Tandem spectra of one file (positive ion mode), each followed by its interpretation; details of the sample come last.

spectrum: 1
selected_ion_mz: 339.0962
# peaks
221.0807,100.0 = C12H13O4+ (C3H8ClNaO lost)
203.0718,50.9 = C12H11O3+ (C3H10ClNaO2 lost)
245.1140,25.9 = C13H18NaO3+ (C2H3ClO2 lost)
339.0963,23.1 = C15H21ClNaO5+ precursor
259.1290,19.1
303.1236,18.3
175.0742,18.2 = C9H12NaO2+ (C6H9ClO3 lost)
311.1147,16.8
217.1262,16.5
131.0864,15.9 = C10H11+
-> [M+Na]+ of C15H21ClO5; probably Heptelidic acid chlorohydrin, CC(C)C1CCC(O)(CCl)C2C(=O)OCC(C(=O)O)=CC12 or a near isomer. This scan alone may not settle the call. It comes off at 256 s.
Possible structures for C15H21ClO5 [M+Na]+ (probability): Heptelidic acid chlorohydrin, CC(C)C1CCC(O)(CCl)C2C(=O)OCC(C(=O)O)=CC12, p=0.41; something else, p=0.59

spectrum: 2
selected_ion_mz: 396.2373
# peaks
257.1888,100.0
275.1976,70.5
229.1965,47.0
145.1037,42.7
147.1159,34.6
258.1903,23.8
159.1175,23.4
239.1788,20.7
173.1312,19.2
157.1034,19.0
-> Tentative composition C21H34NO6+. This scan alone may not settle the call. It comes off at 247 s.

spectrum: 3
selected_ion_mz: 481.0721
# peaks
231.0153,100.0
251.0669,21.2
178.0584,16.5
388.1271,12.4 = C19H20N2O7+•
216.0544,10.5
233.0031,7.9
177.0408,7.6 = C7H13OS2+
197.0236,7.3
234.0617,7.1
141.0299,7.1 = C5H5N2O3+
-> Likely formula C20H20N2O8S2 ([M+H]+, ion C20H21N2O8S2+). It comes off at 248 s.
Possible structures for C20H20N2O8S2 [M+H]+ (probability): Gliovirin, COc1ccc(C2SSC34CC56OC5C=CC(O)C6ON3C(=O)C2NC4=O)c(O)c1OC, p=0.17; COc1ccc(C2SC3NC(=O)C4(CC56OC5C=CC(O)C6ON4C3=O)S2)c(O)c1OC, p=0.06; something else, p=0.77

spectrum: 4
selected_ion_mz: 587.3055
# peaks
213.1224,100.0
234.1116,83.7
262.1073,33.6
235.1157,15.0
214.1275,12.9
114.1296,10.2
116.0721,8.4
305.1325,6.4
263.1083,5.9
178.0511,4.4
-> Tentative composition C30H43N4O8+. Another ion of the same compound would help confirm this. It comes off at 240 s.

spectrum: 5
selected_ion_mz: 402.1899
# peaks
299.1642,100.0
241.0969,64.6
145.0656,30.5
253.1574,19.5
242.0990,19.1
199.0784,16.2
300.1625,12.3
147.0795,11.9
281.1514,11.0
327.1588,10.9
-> Tentative composition C22H28NO6+. The call may need more than this one scan. It comes off at 248 s.

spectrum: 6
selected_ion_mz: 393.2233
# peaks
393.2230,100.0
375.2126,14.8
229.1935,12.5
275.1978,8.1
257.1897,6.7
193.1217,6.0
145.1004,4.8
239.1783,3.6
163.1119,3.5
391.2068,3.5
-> Tentative composition C20H34NaO6+. It comes off at 245 s.

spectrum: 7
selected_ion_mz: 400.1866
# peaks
241.0966,100.0 = C14H13N2O2+ (C7H13NO3 lost)
299.1637,26.3 = C19H23O3+ (C2H3N3O2 lost)
242.0936,12.2 = C13H12N3O2+ (C8H14O3 lost)
163.0540,11.3 = C13H7+
150.0415,10.4
327.1548,10.0
145.0667,8.9
120.0833,7.5
224.0718,5.8 = C14H10NO2+ (C7H16N2O3 lost)
253.1567,5.8
-> Likely formula C21H25N3O5 ([M+H]+, ion C21H26N3O5+). It comes off at 249 s.

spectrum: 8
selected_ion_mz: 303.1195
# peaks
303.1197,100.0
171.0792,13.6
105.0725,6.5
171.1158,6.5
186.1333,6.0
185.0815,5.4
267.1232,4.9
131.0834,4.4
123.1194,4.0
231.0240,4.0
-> Tentative composition C15H20NaO5+. It comes off at 252 s.

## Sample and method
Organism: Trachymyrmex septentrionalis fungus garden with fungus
Mass spectrometer: maXis
Run details: strain: JKS1884; material: fungus garden; method: C18 reverse phase, ESI positive, maXis Q-TOF; extract: dichloromethane-methanol 2:1
Dataset: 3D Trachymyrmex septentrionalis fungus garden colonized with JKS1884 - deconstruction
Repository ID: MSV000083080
